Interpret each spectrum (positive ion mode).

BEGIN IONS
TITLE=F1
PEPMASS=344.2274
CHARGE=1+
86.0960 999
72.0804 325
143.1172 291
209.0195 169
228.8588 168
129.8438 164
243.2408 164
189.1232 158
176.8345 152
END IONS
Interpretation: No annotation. Observed at 8.5 min. CE 35.

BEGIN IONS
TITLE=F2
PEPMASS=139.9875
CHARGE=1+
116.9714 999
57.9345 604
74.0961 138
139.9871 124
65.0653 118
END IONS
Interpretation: Reads as inorganic or metal-containing ion. Confidence 0.65. Observed at 8.5 min. CE 35.

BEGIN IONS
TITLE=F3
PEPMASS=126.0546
126.0544 999 C6H8NO2+ (precursor)
84.9593 132
81.0331 114 C5H5O+ (loss of CH3NO)
56.9645 101
53.0382 82 C4H5+ (loss of C2H3NO2)
108.0438 64 C6H6NO+ (loss of H2O)
80.0491 59 C5H6N+ (loss of CH2O2)
56.0492 52 C3H6N+ (loss of C3H2O2)
102.9698 47
71.0123 45 C3H3O2+ (loss of C3H5N)
END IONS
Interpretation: C6H8NO2+; most likely C6H7NO2 as [M+H]+. No structure assigned. Confidence 0.79. Observed at 8.5 min. CE 35.
Chance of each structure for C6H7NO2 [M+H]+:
  7-methyl-4H-1,4-oxazepin-5-one, CC1=CC(=O)NC=CO1 (0.09)
  2-methyl-4H-1,4-oxazepin-5-one, CC1=CNC(=O)C=CO1 (0.06)
  Cc1occc(=O)c1N (in silico) (0.04)
  2-methyl-1,4-oxazepin-6-ol, CC1=CN=CC(O)=CO1 (0.03)
  Cc1c(N)occc1=O (in silico) (0.03)
  none of these (0.75)

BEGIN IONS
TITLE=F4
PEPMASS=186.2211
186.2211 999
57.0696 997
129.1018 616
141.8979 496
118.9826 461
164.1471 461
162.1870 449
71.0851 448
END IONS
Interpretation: The ion is C12H28N+. Much of the strong signal is not assigned to this ion. The spectrum may be mixed. Observed at 8.5 min. CE 35.

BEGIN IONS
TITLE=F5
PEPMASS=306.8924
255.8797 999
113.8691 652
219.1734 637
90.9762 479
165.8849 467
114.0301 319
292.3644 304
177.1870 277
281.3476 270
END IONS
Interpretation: Reads as inorganic or metal-containing ion. Confidence 0.80. Observed at 8.5 min. CE 35.

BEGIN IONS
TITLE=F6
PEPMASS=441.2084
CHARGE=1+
70.0647 999 C4H8N+
296.1230 621 C13H18N3O5+
367.1609 446
243.1444 163 C10H19N4O3+
181.0602 137 C8H9N2O3+
423.1982 132
268.1286 130 C12H18N3O4+
141.1015 100 C7H13N2O+
169.0965 95 C8H13N2O2+
339.1644 92 C15H23N4O5+
END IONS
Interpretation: Tentative composition C18H29N6O7+. Another ion of the same compound would help confirm this. Confidence 0.72. Observed at 8.5 min. CE 35.

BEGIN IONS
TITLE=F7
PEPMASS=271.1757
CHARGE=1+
70.0648 999 C4H8N+
129.1018 848 C6H13N2O+
127.0861 717 C6H11N2O+
155.0809 487 C7H11N2O2+
72.0805 484 C4H10N+
143.1174 146 C7H15N2O+
183.1840 129 C11H23N2+ (loss of CN2O3)
245.9680 125
236.1198 120
227.7996 119
END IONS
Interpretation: C12H23N4O3+; most likely C12H22N4O3 as [M+H]+. No structure assigned. Confidence 0.87. Observed at 8.5 min. CE 35.
Chance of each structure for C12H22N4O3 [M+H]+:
  CC(C)C(NC(=O)CNC(=O)C1CCCN1)C(N)=O (in silico) (0.09)
  CC(C)C(NC(=O)C1CCCN1C(=O)CN)C(N)=O (in silico) (0.06)
  none of these (0.85)

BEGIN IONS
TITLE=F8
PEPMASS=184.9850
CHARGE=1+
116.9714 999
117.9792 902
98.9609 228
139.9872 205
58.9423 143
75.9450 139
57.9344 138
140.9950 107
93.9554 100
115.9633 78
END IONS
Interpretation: Reads as inorganic or metal-containing ion. Confidence 0.80. Observed at 8.5 min. CE 35.

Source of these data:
Organism or sample type: Homo sapiens
Instrument: Obitrap ID-X Tribrid
Sample: time: 2-10 days (fresh, pre-placement); clinical group: deceased body donor; method: HILIC, positive ESI, metabolomics; material: tibial bone; decomposition stage: Fresh
Project: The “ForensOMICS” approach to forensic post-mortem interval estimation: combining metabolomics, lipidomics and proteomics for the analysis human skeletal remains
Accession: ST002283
